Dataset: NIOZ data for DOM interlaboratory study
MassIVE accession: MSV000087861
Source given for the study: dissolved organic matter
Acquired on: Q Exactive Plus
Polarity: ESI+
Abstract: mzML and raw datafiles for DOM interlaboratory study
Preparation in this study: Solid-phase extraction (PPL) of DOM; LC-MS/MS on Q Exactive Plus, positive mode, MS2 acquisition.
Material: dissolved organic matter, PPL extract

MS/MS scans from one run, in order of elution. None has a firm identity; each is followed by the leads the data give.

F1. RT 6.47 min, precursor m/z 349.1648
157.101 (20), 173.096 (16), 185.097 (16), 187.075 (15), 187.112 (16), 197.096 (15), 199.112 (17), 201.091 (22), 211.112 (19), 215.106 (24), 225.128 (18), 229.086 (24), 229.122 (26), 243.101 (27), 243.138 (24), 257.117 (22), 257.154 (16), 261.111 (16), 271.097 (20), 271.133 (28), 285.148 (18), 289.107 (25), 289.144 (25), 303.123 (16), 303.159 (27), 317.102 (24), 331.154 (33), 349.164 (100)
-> Likely formula C19H24O6 ([M+H]+, ion C19H25O6+). Estimated probability 0.70.
Peak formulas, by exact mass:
- 157.101: C12H13+
- 173.096: C12H13O+
- 185.097: C13H13O+
- 187.075: C12H11O2+
- 187.112: C13H15O+
- 197.096: C14H13O+
- 199.112: C14H15O+
- 201.091: C13H13O2+
- 211.112: C15H15O+
- 215.106: C14H15O2+
- 225.128: C16H17O+
- 229.086: C14H13O3+
- 229.122: C15H17O2+
- 243.138: C16H19O2+
- 257.117: C16H17O3+ loss of C3H8O3
- 257.154: C17H21O2+ loss of C2H4O4
- 271.097: C16H15O4+ loss of C3H10O2
- 271.133: C17H19O3+ loss of C2H6O3
- 285.148: C18H21O3+ loss of CH2O2 + H2O
- 289.107: C16H17O5+ loss of C3H8O
- 289.144: C17H21O4+ loss of C2H4O2
- 303.123: C17H19O5+ loss of C2H6O
- 303.159: C18H23O4+ loss of CH2O2
- 331.154: C19H23O5+ loss of H2O
- 349.164: precursor

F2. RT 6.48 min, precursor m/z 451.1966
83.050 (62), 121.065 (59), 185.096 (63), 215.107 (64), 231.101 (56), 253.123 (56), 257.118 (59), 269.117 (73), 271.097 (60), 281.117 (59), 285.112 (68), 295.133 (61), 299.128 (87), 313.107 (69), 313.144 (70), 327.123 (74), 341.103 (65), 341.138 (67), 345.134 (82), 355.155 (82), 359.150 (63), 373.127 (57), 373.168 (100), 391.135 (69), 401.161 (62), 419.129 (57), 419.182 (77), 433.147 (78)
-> Tentative composition C23H31O9+. Estimated probability 0.80.
Peak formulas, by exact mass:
- 83.050: C5H7O+
- 121.065: C8H9O+
- 185.096: C13H13O+
- 215.107: C14H15O2+
- 231.101: C14H15O3+
- 253.123: C17H17O2+
- 257.118: C16H17O3+
- 269.117: C17H17O3+
- 271.097: C16H15O4+
- 285.112: C17H17O4+
- 299.128: C18H19O4+
- 313.144: C19H21O4+
- 345.134: C19H21O6+
- 355.155: C21H23O5+ loss of C2H8O4
- 359.150: C20H23O6+ loss of C3H8O3
- 401.161: C22H25O7+ loss of CH6O2

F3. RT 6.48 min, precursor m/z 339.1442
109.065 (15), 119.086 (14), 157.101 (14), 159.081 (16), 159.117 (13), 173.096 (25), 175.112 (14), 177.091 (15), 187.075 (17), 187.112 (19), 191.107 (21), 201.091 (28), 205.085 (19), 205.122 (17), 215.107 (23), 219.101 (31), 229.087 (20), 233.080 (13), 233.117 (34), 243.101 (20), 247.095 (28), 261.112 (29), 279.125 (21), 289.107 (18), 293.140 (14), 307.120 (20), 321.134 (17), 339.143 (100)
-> Likely formula C17H22O7 ([M+H]+, ion C17H23O7+). Estimated probability 0.96.
Peak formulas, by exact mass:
- 109.065: C7H9O+
- 119.086: C9H11+
- 157.101: C12H13+
- 159.081: C11H11O+
- 159.117: C12H15+
- 173.096: C12H13O+
- 175.112: C12H15O+
- 177.091: C11H13O2+
- 187.075: C12H11O2+
- 187.112: C13H15O+
- 191.107: C12H15O2+
- 201.091: C13H13O2+
- 215.107: C14H15O2+
- 229.087: C14H13O3+
- 243.101: C15H15O3+ loss of C2H8O4
- 261.112: C15H17O4+ loss of C2H6O3
- 289.107: C16H17O5+ loss of CH6O2
- 293.140: C16H21O5+ loss of CH2O2
- 321.134: C17H21O6+ loss of H2O
- 339.143: precursor

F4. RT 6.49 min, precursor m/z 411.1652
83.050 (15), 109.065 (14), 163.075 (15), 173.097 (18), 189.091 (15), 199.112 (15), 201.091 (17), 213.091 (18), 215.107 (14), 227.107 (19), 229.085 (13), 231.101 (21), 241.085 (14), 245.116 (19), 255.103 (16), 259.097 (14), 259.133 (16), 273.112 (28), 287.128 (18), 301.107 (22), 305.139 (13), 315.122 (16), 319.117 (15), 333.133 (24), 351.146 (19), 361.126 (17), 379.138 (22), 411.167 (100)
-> Likely formula C20H26O9 ([M+H]+, ion C20H27O9+). Estimated probability 0.89.
Peak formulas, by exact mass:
- 83.050: C5H7O+
- 109.065: C7H9O+
- 163.075: C10H11O2+
- 173.097: C12H13O+
- 189.091: C12H13O2+
- 199.112: C14H15O+
- 201.091: C13H13O2+
- 213.091: C14H13O2+
- 215.107: C14H15O2+
- 227.107: C15H15O2+
- 259.097: C15H15O4+
- 259.133: C16H19O3+
- 273.112: C16H17O4+
- 305.139: C17H21O5+
- 333.133: C18H21O6+ loss of C2H6O3
- 351.146: C18H23O7+ loss of C2H4O2
- 411.167: precursor

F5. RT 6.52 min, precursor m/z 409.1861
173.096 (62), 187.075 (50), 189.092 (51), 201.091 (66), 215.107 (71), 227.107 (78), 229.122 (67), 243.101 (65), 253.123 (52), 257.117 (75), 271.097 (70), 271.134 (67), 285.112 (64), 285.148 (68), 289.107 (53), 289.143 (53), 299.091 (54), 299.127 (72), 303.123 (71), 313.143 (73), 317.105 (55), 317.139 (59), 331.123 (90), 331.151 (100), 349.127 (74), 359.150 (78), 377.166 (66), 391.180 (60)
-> Likely formula C21H28O8 ([M+H]+, ion C21H29O8+).

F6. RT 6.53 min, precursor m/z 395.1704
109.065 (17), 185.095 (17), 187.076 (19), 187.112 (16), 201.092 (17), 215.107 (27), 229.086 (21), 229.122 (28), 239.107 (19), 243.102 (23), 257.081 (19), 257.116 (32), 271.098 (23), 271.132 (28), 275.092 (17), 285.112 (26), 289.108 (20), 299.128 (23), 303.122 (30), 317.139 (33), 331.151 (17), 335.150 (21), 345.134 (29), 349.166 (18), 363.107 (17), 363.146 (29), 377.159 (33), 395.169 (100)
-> Likely formula C20H26O8 ([M+H]+, ion C20H27O8+). Estimated probability 0.96.
Peak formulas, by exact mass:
- 109.065: C7H9O+
- 187.076: C12H11O2+
- 187.112: C13H15O+
- 201.092: C13H13O2+
- 215.107: C14H15O2+
- 229.086: C14H13O3+
- 229.122: C15H17O2+
- 243.102: C15H15O3+
- 275.092: C15H15O5+
- 285.112: C17H17O4+
- 289.108: C16H17O5+
- 317.139: C18H21O5+ loss of C2H6O3
- 335.150: C18H23O6+ loss of C2H4O2
- 345.134: C19H21O6+ loss of CH6O2
- 349.166: C19H25O6+ loss of CH2O2
- 395.169: precursor

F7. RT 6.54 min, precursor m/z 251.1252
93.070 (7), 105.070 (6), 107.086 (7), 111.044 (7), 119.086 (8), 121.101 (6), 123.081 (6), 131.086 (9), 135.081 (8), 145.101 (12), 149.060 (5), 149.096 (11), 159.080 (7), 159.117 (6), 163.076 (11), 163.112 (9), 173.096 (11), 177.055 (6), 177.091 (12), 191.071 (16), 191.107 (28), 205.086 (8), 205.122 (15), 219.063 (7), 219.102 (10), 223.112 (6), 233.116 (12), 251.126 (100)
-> Likely formula C12H20O4 ([M+Na]+, ion C12H20NaO4+). Estimated probability 0.87.
Peak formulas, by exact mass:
- 93.070: C7H9+
- 105.070: C8H9+
- 107.086: C8H11+
- 111.044: C6H7O2+
- 119.086: C9H11+
- 121.101: C9H13+
- 123.081: C8H11O+
- 131.086: C10H11+
- 135.081: C9H11O+
- 145.101: C11H13+
- 149.060: C9H9O2+
- 149.096: C10H13O+
- 159.080: C11H11O+ loss of CH9NaO3
- 159.117: C12H15+ loss of H5NaO4
- 163.076: C10H11O2+ loss of C2H9NaO2
- 163.112: C11H15O+ loss of CH5NaO3
- 173.096: C12H13O+ loss of H7NaO3
- 177.091: C11H13O2+ loss of CH7NaO2
- 191.107: C12H15O2+ loss of H5NaO2
- 233.116: C12H18NaO3+ loss of H2O
- 251.126: precursor

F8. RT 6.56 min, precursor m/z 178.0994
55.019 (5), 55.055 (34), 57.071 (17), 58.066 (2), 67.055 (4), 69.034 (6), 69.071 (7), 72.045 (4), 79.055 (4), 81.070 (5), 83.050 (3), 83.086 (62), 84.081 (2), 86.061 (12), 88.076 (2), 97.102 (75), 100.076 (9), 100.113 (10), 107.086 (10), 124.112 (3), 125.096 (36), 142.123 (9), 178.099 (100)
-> Likely formula C8H16ClNO ([M+H]+, ion C8H17ClNO+). Estimated probability 0.89.
Peak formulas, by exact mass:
- 55.019: C3H3O+
- 55.055: C4H7+
- 57.071: C4H9+
- 67.055: C5H7+
- 69.034: C4H5O+
- 69.071: C5H9+
- 72.045: C3H6NO+
- 79.055: C6H7+ loss of C2H10ClNO
- 81.070: C6H9+ loss of C2H8ClNO
- 83.050: C5H7O+ loss of C3H10ClN
- 83.086: C6H11+ loss of C2H6ClNO
- 86.061: C4H8NO+ loss of C4H9Cl
- 97.102: C7H13+ loss of CH4ClNO
- 100.076: C5H10NO+ loss of C3H7Cl
- 100.113: C6H14N+ loss of C2H3ClO
- 142.123: C8H16NO+ loss of HCl
- 178.099: precursor
Candidates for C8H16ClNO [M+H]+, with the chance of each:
- 8-chlorooctanamide, NC(=O)CCCCCCCCl: 0.34
- 3-chlorooctanamide, CCCCCC(Cl)CC(N)=O: 0.06
- none of these: 0.60

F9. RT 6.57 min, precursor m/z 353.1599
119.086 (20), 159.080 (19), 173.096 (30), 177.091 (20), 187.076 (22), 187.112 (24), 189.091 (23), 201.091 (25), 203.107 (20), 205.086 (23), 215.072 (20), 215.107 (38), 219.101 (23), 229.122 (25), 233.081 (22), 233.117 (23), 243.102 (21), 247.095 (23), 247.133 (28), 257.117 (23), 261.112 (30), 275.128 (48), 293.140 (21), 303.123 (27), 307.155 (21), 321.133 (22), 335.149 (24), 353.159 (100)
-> Likely formula C18H24O7 ([M+H]+, ion C18H25O7+). Estimated probability 0.86.
Peak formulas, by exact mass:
- 119.086: C9H11+
- 159.080: C11H11O+
- 173.096: C12H13O+
- 177.091: C11H13O2+
- 187.076: C12H11O2+
- 187.112: C13H15O+
- 189.091: C12H13O2+
- 201.091: C13H13O2+
- 203.107: C13H15O2+
- 205.086: C12H13O3+
- 215.107: C14H15O2+
- 229.122: C15H17O2+
- 233.081: C13H13O4+
- 243.102: C15H15O3+
- 247.133: C15H19O3+
- 257.117: C16H17O3+ loss of C2H8O4
- 275.128: C16H19O4+ loss of C2H6O3
- 293.140: C16H21O5+ loss of C2H4O2
- 303.123: C17H19O5+ loss of CH6O2
- 307.155: C17H23O5+ loss of CH2O2
- 321.133: C17H21O6+ loss of CH4O
- 335.149: C18H23O6+ loss of H2O
- 353.159: precursor

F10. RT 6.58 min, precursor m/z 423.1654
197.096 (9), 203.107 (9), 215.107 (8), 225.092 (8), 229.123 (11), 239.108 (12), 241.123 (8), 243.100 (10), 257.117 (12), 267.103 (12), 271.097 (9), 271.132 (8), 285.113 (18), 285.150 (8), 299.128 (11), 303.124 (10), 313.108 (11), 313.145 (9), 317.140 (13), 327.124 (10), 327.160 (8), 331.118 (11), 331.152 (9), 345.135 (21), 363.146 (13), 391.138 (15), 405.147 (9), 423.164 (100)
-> Likely formula C21H26O9 ([M+H]+, ion C21H27O9+). Estimated probability 0.83.
Peak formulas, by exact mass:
- 197.096: C14H13O+
- 203.107: C13H15O2+
- 215.107: C14H15O2+
- 225.092: C15H13O2+
- 229.123: C15H17O2+
- 239.108: C16H15O2+
- 241.123: C16H17O2+
- 257.117: C16H17O3+
- 271.097: C16H15O4+
- 285.113: C17H17O4+
- 285.150: C18H21O3+
- 299.128: C18H19O4+
- 303.124: C17H19O5+
- 313.108: C18H17O5+
- 313.145: C19H21O4+
- 317.140: C18H21O5+
- 327.124: C19H19O5+ loss of C2H8O4
- 327.160: C20H23O4+ loss of CH4O5
- 331.118: C18H19O6+ loss of C3H8O3
- 345.135: C19H21O6+ loss of C2H6O3
- 363.146: C19H23O7+ loss of C2H4O2
- 423.164: precursor

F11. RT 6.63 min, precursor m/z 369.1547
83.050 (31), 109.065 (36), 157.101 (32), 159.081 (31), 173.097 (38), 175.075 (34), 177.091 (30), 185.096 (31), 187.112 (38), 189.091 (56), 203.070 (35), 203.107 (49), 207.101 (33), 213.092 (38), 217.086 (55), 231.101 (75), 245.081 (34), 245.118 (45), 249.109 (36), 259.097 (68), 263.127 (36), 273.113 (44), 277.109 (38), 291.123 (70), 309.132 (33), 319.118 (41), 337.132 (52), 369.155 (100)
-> Likely formula C18H24O8 ([M+H]+, ion C18H25O8+). Estimated probability 0.87.
Peak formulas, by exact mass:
- 83.050: C5H7O+
- 109.065: C7H9O+
- 157.101: C12H13+
- 159.081: C11H11O+
- 173.097: C12H13O+
- 175.075: C11H11O2+
- 177.091: C11H13O2+
- 185.096: C13H13O+
- 187.112: C13H15O+
- 189.091: C12H13O2+
- 203.070: C12H11O3+
- 203.107: C13H15O2+
- 207.101: C12H15O3+
- 217.086: C13H13O3+
- 245.118: C15H17O3+
- 259.097: C15H15O4+
- 273.113: C16H17O4+ loss of C2H8O4
- 277.109: C15H17O5+ loss of C3H8O3
- 291.123: C16H19O5+ loss of C2H6O3
- 319.118: C17H19O6+ loss of CH6O2
- 369.155: precursor

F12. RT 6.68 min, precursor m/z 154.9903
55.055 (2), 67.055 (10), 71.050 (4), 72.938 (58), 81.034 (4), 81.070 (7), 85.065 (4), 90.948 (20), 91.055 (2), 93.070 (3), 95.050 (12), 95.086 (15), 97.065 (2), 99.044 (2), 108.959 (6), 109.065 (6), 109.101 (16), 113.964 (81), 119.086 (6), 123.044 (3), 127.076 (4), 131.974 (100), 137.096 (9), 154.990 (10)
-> Reads as inorganic or metal-containing ion. Estimated probability 0.80.

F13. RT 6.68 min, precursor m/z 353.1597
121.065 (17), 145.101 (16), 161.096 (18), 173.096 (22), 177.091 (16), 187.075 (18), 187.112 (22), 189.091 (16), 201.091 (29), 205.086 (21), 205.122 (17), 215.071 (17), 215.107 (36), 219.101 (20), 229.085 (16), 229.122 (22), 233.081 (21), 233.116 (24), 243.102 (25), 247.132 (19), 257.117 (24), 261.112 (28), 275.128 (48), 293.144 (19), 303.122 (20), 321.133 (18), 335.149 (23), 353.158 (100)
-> Likely formula C18H24O7 ([M+H]+, ion C18H25O7+). Estimated probability 0.86.
Peak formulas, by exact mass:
- 121.065: C8H9O+
- 145.101: C11H13+
- 161.096: C11H13O+
- 173.096: C12H13O+
- 177.091: C11H13O2+
- 187.075: C12H11O2+
- 187.112: C13H15O+
- 189.091: C12H13O2+
- 201.091: C13H13O2+
- 205.086: C12H13O3+
- 205.122: C13H17O2+
- 215.107: C14H15O2+
- 219.101: C13H15O3+
- 233.081: C13H13O4+
- 243.102: C15H15O3+
- 257.117: C16H17O3+ loss of C2H8O4
- 275.128: C16H19O4+ loss of C2H6O3
- 335.149: C18H23O6+ loss of H2O
- 353.158: precursor

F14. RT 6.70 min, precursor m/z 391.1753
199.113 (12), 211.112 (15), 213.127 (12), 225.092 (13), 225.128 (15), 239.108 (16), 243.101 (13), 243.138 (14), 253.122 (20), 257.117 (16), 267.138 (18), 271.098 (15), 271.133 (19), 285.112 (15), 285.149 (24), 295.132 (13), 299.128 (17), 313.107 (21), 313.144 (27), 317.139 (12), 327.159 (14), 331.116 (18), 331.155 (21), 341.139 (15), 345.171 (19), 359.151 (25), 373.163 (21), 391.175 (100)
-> Likely formula C21H26O7 ([M+H]+, ion C21H27O7+). Estimated probability 0.87.
Peak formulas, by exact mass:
- 199.113: C14H15O+
- 211.112: C15H15O+
- 213.127: C15H17O+
- 225.092: C15H13O2+
- 225.128: C16H17O+
- 239.108: C16H15O2+
- 243.138: C16H19O2+
- 253.122: C17H17O2+
- 267.138: C18H19O2+
- 271.098: C16H15O4+
- 271.133: C17H19O3+
- 285.112: C17H17O4+
- 285.149: C18H21O3+
- 299.128: C18H19O4+ loss of C3H8O3
- 313.107: C18H17O5+ loss of C3H10O2
- 313.144: C19H21O4+ loss of C2H6O3
- 317.139: C18H21O5+ loss of C3H6O2
- 327.159: C20H23O4+ loss of CH2O2 + H2O
- 331.155: C19H23O5+ loss of C2H4O2
- 341.139: C20H21O5+ loss of CH6O2
- 345.171: C20H25O5+ loss of CH2O2
- 359.151: C20H23O6+ loss of CH4O
- 391.175: precursor

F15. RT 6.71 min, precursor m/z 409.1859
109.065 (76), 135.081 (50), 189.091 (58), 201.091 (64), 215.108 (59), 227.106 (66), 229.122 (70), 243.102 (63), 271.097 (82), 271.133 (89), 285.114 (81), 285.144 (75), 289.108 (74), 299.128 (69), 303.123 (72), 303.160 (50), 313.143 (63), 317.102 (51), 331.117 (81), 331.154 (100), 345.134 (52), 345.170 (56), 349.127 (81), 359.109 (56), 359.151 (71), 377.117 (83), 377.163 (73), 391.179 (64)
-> Likely formula C21H28O8 ([M+H]+, ion C21H29O8+). Estimated probability 0.81.
Peak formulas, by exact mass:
- 109.065: C7H9O+
- 135.081: C9H11O+
- 189.091: C12H13O2+
- 201.091: C13H13O2+
- 215.108: C14H15O2+
- 229.122: C15H17O2+
- 243.102: C15H15O3+
- 289.108: C16H17O5+
- 299.128: C18H19O4+
- 303.123: C17H19O5+
- 303.160: C18H23O4+
- 313.143: C19H21O4+ loss of C2H8O4
- 331.154: C19H23O5+ loss of C2H6O3
- 345.134: C19H21O6+ loss of C2H8O2
- 345.170: C20H25O5+ loss of CH2O2 + H2O

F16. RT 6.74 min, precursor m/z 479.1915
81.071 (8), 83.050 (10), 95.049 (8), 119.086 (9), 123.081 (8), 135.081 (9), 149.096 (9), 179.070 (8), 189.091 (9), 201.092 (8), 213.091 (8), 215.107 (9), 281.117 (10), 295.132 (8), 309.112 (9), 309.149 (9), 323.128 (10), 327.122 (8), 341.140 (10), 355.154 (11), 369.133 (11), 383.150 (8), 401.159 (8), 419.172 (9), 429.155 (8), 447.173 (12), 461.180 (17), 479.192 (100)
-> Likely formula C24H30O10 ([M+H]+, ion C24H31O10+). Estimated probability 0.84.
Peak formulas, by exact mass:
- 81.071: C6H9+
- 83.050: C5H7O+
- 95.049: C6H7O+
- 119.086: C9H11+
- 123.081: C8H11O+
- 135.081: C9H11O+
- 149.096: C10H13O+
- 179.070: C10H11O3+
- 189.091: C12H13O2+
- 201.092: C13H13O2+
- 215.107: C14H15O2+
- 281.117: C18H17O3+
- 309.149: C20H21O3+
- 341.140: C20H21O5+
- 355.154: C21H23O5+
- 383.150: C22H23O6+ loss of C2H8O4
- 419.172: C22H27O8+ loss of C2H4O2
- 429.155: C23H25O8+ loss of CH6O2
- 479.192: precursor

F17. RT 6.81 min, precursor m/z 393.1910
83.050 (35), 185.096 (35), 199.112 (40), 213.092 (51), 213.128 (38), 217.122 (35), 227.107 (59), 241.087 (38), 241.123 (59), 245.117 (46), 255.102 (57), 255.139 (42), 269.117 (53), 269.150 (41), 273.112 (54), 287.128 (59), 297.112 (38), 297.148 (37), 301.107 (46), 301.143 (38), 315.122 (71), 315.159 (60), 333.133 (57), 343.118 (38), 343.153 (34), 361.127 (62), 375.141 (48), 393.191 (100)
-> Ion formula C21H29O7+; adduct and structure open. Estimated probability 0.98.
Peak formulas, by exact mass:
- 83.050: C5H7O+
- 185.096: C13H13O+
- 199.112: C14H15O+
- 213.092: C14H13O2+
- 213.128: C15H17O+
- 227.107: C15H15O2+
- 241.123: C16H17O2+
- 245.117: C15H17O3+
- 255.139: C17H19O2+
- 287.128: C17H19O4+
- 297.112: C18H17O4+ loss of C3H12O3
- 297.148: C19H21O3+ loss of C2H8O4
- 333.133: C18H21O6+ loss of C3H8O
- 393.191: precursor

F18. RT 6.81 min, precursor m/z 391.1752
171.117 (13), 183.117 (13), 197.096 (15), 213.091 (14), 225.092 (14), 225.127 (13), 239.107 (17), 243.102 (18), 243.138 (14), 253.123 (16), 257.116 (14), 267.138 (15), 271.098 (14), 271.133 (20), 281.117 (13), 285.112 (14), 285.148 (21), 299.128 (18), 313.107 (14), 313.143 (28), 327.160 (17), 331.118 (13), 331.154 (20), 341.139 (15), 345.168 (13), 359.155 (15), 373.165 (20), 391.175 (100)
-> Likely formula C21H26O7 ([M+H]+, ion C21H27O7+). Estimated probability 0.87.
Peak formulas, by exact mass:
- 171.117: C13H15+
- 183.117: C14H15+
- 197.096: C14H13O+
- 213.091: C14H13O2+
- 225.092: C15H13O2+
- 239.107: C16H15O2+
- 243.102: C15H15O3+
- 253.123: C17H17O2+
- 267.138: C18H19O2+
- 271.098: C16H15O4+
- 271.133: C17H19O3+
- 285.112: C17H17O4+
- 285.148: C18H21O3+
- 313.107: C18H17O5+ loss of C3H10O2
- 327.160: C20H23O4+ loss of CH2O2 + H2O
- 331.118: C18H19O6+ loss of C3H8O
- 331.154: C19H23O5+ loss of C2H4O2
- 341.139: C20H21O5+ loss of CH6O2
- 373.165: C21H25O6+ loss of H2O
- 391.175: precursor

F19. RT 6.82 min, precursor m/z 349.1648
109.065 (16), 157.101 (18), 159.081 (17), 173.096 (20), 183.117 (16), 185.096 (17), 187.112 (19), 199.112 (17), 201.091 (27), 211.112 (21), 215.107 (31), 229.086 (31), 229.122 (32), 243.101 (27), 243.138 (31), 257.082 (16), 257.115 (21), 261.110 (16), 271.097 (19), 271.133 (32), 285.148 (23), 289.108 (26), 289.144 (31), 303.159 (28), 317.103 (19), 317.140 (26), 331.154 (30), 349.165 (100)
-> Likely formula C19H24O6 ([M+H]+, ion C19H25O6+). Estimated probability 0.83.
Peak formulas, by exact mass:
- 109.065: C7H9O+
- 157.101: C12H13+
- 159.081: C11H11O+
- 173.096: C12H13O+
- 183.117: C14H15+
- 185.096: C13H13O+
- 187.112: C13H15O+
- 199.112: C14H15O+
- 201.091: C13H13O2+
- 211.112: C15H15O+
- 215.107: C14H15O2+
- 229.086: C14H13O3+
- 243.138: C16H19O2+
- 271.097: C16H15O4+ loss of C3H10O2
- 271.133: C17H19O3+ loss of C2H6O3
- 285.148: C18H21O3+ loss of CH2O2 + H2O
- 289.108: C16H17O5+ loss of C3H8O
- 289.144: C17H21O4+ loss of C2H4O2
- 303.159: C18H23O4+ loss of CH2O2
- 317.140: C18H21O5+ loss of CH4O
- 331.154: C19H23O5+ loss of H2O
- 349.165: precursor
